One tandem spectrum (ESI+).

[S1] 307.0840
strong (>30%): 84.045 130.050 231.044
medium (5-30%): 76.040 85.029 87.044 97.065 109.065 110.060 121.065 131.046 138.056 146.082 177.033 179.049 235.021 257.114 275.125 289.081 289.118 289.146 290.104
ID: Small ions: 121.065 C8H9O+, 110.060 C6H8NO+, 109.065 C7H9O+, 97.065 C6H9O+, 87.044 C4H7O2+, 85.029 C4H5O2+, 84.045 C4H6NO+, 76.040 C2H6NO2+. Often a marker: 84.045 (glutamate or glutamine fragment); isomers are possible. Retention time: 55 s.

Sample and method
Source given for the study: environmental samples
Mass spectrometer: Q Exactive
Material: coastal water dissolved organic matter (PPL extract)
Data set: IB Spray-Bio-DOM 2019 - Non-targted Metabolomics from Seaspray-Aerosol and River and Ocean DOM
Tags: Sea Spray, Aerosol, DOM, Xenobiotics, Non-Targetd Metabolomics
